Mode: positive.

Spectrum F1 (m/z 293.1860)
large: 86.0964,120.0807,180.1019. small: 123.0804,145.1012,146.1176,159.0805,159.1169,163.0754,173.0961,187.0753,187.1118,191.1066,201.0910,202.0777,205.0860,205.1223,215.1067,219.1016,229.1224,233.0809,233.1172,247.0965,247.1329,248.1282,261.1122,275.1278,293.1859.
[M+H]+ of C16H24N2O3; a weak lead is COC(=O)C(Cc1ccccc1)NC(=O)C(N)CC(C)C or something close to it. (p = 0.52). Retention 4.9 min.
Fragment ions: 86.0964 C5H12N+; 120.0807 C8H10N+; 145.1012 C11H13+; 146.1176 C7H16NO2+; 159.0805 C11H11O+; 159.1169 C12H15+; 163.0754 C10H11O2+; 173.0961 C12H13O+; 180.1019 C10H14NO2+; 187.1118 C13H15O+; 201.0910 C13H13O2+ (loss of C3H12N2O); 205.0860 C12H13O3+ (loss of C4H12N2); 205.1223 C13H17O2+ (loss of C3H8N2O); 215.1067 C14H15O2+ (loss of C2H10N2O); 219.1016 C13H15O3+ (loss of C3H10N2); 229.1224 C15H17O2+ (loss of CH8N2O); 233.1172 C14H17O3+ (loss of C2H8N2); 247.1329 C15H19O3+ (loss of CH6N2); 293.1859 precursor
Chance of each structure for C16H24N2O3 [M+H]+: COC(=O)C(Cc1ccccc1)NC(=O)C(N)CC(C)C, p=0.39; something else, p=0.61

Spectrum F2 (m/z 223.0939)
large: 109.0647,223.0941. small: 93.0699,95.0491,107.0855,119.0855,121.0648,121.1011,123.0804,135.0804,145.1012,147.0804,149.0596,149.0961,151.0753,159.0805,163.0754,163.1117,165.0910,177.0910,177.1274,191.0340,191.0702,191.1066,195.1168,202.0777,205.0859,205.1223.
Likely formula C10H16O4 ([M+Na]+, ion C10H16NaO4+). (p = 0.77). Retention 4.9 min.
Fragment ions: 93.0699 C7H9+; 95.0491 C6H7O+; 107.0855 C8H11+; 109.0647 C7H9O+; 119.0855 C9H11+; 121.0648 C8H9O+; 135.0804 C9H11O+ (loss of CH5NaO3); 147.0804 C10H11O+ (loss of H5NaO3); 149.0596 C9H9O2+ (loss of CH7NaO2); 149.0961 C10H13O+ (loss of H3NaO3); 151.0753 C9H11O2+ (loss of CH5NaO2); 163.0754 C10H11O2+ (loss of H5NaO2); 165.0910 C10H13O2+ (loss of H3NaO2); 223.0941 precursor

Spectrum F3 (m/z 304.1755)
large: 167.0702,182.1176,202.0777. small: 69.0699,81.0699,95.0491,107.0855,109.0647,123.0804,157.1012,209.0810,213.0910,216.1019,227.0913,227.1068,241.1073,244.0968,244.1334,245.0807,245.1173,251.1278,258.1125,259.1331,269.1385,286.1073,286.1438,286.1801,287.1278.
Neutral losses: H2O + NH3 to 269.1385. Low-mass fragments fit 109.0647 C7H9O+, 107.0855 C8H11+, 95.0491 C6H7O+, 81.0699 C6H9+, 69.0699 C5H9+. Formula: undetermined. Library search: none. Retention 4.9 min.

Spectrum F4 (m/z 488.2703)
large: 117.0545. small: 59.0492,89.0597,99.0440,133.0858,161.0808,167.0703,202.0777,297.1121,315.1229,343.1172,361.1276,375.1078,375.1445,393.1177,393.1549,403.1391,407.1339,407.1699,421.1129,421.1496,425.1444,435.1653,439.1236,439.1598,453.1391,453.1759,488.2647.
Likely formula C20H38O12 ([M+NH4]+, ion C20H42NO12+). A better scan would help confirm this. (p = 0.73). Retention 5.0 min.
Fragment ions: 59.0492 C3H7O+; 89.0597 C4H9O2+; 117.0545 C5H9O3+; 161.0808 C7H13O4+; 488.2647 precursor

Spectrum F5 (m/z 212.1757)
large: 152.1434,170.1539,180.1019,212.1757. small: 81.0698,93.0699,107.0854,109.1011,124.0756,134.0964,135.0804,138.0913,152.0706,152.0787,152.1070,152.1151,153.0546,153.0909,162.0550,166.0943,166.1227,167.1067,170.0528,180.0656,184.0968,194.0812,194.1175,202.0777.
Ion formula probably C11H22N3O+. (p = 0.76). Retention 5.0 min.
Fragment ions: 81.0698 C6H9+; 93.0699 C7H9+; 107.0854 C8H11+; 109.1011 C8H13+; 124.0756 C7H10NO+ (loss of C4H12N2); 138.0913 C8H12NO+ (loss of C3H10N2); 152.1070 C9H14NO+ (loss of C2H8N2); 152.1434 C10H18N+ (loss of CH4N2O); 170.1539 C10H20NO+ (loss of CH2N2); 212.1757 precursor

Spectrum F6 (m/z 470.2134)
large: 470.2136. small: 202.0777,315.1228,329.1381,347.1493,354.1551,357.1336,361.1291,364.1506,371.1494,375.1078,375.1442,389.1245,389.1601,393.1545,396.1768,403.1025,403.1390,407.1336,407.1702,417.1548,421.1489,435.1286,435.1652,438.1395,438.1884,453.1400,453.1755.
Formula: undetermined. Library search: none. Retention 5.1 min.

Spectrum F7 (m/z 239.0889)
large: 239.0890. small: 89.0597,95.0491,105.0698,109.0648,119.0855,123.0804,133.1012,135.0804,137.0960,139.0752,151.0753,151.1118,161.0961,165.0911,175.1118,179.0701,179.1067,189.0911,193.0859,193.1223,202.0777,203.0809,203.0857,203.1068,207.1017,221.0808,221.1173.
Ion formula probably C10H16NaO5+. Retention 5.1 min.

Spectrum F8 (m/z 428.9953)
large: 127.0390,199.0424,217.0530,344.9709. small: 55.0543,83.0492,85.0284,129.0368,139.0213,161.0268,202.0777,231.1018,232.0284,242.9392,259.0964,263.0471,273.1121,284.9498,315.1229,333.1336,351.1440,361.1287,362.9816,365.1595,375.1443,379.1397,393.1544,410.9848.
Low-mass fragments fit 127.0390 C6H7O3+, 85.0284 C4H5O2+, 83.0492 C5H7O+, 55.0543 C4H7+. Formula: undetermined. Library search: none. Retention 5.1 min.

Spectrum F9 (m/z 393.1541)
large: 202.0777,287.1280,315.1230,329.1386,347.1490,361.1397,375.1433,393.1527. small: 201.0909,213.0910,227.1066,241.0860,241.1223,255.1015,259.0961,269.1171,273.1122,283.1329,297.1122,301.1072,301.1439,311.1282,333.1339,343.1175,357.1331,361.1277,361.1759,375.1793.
Likely formula C20H24O8 ([M+H]+, ion C20H25O8+). (p = 0.86). Retention 5.1 min.
Fragment ions: 201.0909 C13H13O2+; 213.0910 C14H13O2+; 227.1066 C15H15O2+; 241.0860 C15H13O3+; 241.1223 C16H17O2+; 255.1015 C16H15O3+; 259.0961 C15H15O4+; 269.1171 C17H17O3+; 273.1122 C16H17O4+; 283.1329 C18H19O3+; 287.1280 C17H19O4+; 297.1122 C18H17O4+ (loss of C2H8O4); 301.1072 C17H17O5+ (loss of C3H8O3); 301.1439 C18H21O4+ (loss of C2H4O4); 311.1282 C19H19O4+ (loss of CH6O4); 315.1230 C18H19O5+ (loss of C2H6O3); 329.1386 C19H21O5+ (loss of CH2O2 + H2O); 333.1339 C18H21O6+ (loss of C2H4O2); 343.1175 C19H19O6+ (loss of CH6O2); 347.1490 C19H23O6+ (loss of CH2O2); 357.1331 C20H21O6+ (loss of 2 H2O); 361.1277 C19H21O7+ (loss of CH4O); 375.1433 C20H23O7+ (loss of H2O); 393.1527 precursor

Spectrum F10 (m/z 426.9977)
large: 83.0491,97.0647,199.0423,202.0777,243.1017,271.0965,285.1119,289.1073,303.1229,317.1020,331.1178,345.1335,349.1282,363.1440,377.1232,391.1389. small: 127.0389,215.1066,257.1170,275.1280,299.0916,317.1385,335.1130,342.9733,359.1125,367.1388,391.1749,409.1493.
Low-mass fragments fit 127.0389 C6H7O3+, 97.0647 C6H9O+, 83.0491 C5H7O+. Formula: undetermined. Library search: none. Retention 5.1 min.

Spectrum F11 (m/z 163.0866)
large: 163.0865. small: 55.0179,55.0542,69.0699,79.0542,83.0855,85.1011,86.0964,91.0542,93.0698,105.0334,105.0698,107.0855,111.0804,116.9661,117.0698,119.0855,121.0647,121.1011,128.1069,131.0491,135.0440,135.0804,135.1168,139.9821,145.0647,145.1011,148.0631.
Ion formula probably C9H11N2O+. Retention 5.2 min.

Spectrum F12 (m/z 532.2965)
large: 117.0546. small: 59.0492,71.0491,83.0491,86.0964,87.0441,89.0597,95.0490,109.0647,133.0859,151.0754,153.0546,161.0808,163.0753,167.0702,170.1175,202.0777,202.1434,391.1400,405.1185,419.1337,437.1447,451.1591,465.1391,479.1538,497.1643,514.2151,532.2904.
Likely formula C22H42O13 ([M+NH4]+, ion C22H46NO13+). (p = 0.83). Retention 5.2 min.
Fragment ions: 59.0492 C3H7O+; 83.0491 C5H7O+; 89.0597 C4H9O2+; 117.0546 C5H9O3+; 133.0859 C6H13O3+; 161.0808 C7H13O4+; 170.1175 C9H16NO2+; 532.2904 precursor
Chance of each structure for C22H42O13 [M+NH4]+: COC(=O)COCCOCCOCCOCCOCCOCCOCCOCCOCC(=O)OC, p=0.06; O=C(O)CCOCCOCCOCCOCCOCCOCCOCCOCCOCCC(=O)O, p=0.05; something else, p=0.89

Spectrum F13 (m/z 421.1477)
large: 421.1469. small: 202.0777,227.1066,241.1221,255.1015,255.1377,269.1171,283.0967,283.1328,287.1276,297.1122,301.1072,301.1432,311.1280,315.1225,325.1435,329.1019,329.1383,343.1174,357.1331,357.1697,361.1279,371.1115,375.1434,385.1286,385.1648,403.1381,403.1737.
Neutral losses: H2O to 403.1381. Formula: undetermined. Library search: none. Retention 5.2 min.

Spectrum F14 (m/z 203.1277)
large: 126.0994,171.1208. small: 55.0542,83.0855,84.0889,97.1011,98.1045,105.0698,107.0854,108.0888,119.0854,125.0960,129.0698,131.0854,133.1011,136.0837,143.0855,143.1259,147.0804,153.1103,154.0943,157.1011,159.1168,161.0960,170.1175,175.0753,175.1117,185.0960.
Likely formula C10H18O4 ([M+H]+, ion C10H19O4+). Some main peaks are unassigned, so the spectrum may be mixed. Retention 5.2 min.

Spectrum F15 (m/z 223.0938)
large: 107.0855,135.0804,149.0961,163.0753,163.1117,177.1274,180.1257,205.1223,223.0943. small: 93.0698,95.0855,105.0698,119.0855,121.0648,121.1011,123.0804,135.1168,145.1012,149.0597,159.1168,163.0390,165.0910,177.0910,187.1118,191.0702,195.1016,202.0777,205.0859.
Ion formula probably C10H16NaO4+. (p = 0.68). Retention 5.2 min.
Fragment ions: 93.0698 C7H9+; 95.0855 C7H11+; 105.0698 C8H9+; 107.0855 C8H11+; 119.0855 C9H11+; 121.0648 C8H9O+; 135.0804 C9H11O+ (loss of CH5NaO3); 149.0597 C9H9O2+ (loss of CH7NaO2); 149.0961 C10H13O+ (loss of H3NaO3); 163.0753 C10H11O2+ (loss of H5NaO2); 165.0910 C10H13O2+ (loss of H3NaO2); 223.0943 precursor

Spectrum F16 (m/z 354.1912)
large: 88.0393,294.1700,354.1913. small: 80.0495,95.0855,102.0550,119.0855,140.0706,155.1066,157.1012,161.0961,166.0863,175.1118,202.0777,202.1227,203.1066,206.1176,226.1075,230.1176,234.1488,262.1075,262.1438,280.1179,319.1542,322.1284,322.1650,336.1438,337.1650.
Likely formula C18H27NO6 ([M+H]+, ion C18H28NO6+). (p = 0.83). Retention 5.3 min.
Fragment ions: 80.0495 C5H6N+; 88.0393 C3H6NO2+; 95.0855 C7H11+; 102.0550 C4H8NO2+; 119.0855 C9H11+; 140.0706 C7H10NO2+; 155.1066 C9H15O2+; 157.1012 C12H13+; 161.0961 C11H13O+; 166.0863 C9H12NO2+; 175.1118 C12H15O+; 202.1227 C13H16NO+; 203.1066 C13H15O2+; 206.1176 C12H16NO2+; 226.1075 C11H16NO4+; 234.1488 C14H20NO2+; 262.1438 C15H20NO3+ (loss of C3H8O3); 280.1179 C14H18NO5+ (loss of C4H10O); 294.1700 C16H24NO4+ (loss of C2H4O2); 319.1542 C18H23O5+ (loss of H2O + NH3); 322.1650 C17H24NO5+ (loss of CH4O); 337.1650 C18H25O6+ (loss of NH3); 354.1913 precursor
Chance of each structure for C18H27NO6 [M+H]+: COC(=O)CC1C(C(C)=CC=CC(C)C(=O)OC)CNC1C(=O)OC (in silico), p=0.12; something else, p=0.88

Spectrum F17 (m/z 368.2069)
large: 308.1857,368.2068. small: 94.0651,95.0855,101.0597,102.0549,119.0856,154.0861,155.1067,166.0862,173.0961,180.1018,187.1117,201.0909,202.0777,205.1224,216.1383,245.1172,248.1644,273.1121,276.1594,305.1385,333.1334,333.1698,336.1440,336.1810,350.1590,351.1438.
Likely formula C19H29NO6 ([M+H]+, ion C19H30NO6+). (p = 0.79). Retention 5.3 min.
Fragment ions: 94.0651 C6H8N+; 95.0855 C7H11+; 102.0549 C4H8NO2+; 155.1067 C9H15O2+; 180.1018 C10H14NO2+; 216.1383 C14H18NO+; 248.1644 C15H22NO2+; 276.1594 C16H22NO3+ (loss of C3H8O3); 305.1385 C17H21O5+ (loss of C2H9NO); 308.1857 C17H26NO4+ (loss of C2H4O2); 336.1810 C18H26NO5+ (loss of CH4O); 368.2068 precursor

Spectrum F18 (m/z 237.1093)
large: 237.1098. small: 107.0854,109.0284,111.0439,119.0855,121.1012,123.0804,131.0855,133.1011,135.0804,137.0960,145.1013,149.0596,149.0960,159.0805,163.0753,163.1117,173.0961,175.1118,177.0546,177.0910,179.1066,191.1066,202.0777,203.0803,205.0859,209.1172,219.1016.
Low-mass fragments fit 137.0960 C9H13O+, 111.0439 C6H7O2+, 107.0854 C8H11+. Formula: undetermined. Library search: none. Retention 5.3 min.

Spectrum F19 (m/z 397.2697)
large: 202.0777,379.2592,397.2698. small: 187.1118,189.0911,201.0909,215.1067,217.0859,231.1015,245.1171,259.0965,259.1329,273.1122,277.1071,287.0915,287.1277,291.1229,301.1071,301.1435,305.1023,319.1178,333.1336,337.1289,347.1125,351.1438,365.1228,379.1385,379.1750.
Neutral losses: H2O to 379.2592. Formula: undetermined. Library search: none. Retention 5.3 min.

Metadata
MS platform: Orbitrap Exploris 120
Preparation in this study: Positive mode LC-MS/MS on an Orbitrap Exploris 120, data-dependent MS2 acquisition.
Study design: Interlaboratory LC-MS comparison of marine dissolved organic matter and algal extracts. Samples include an algal extract, a marine DOM sample, and mixtures of the two at different ratios, measured in triplicate with blanks and QC.
Run details: material: algal extract mixed with marine dissolved organic matter; method: positive mode, MS2, Orbitrap Exploris 120
Title: DOM Interlab LCMS Study - Lab 19
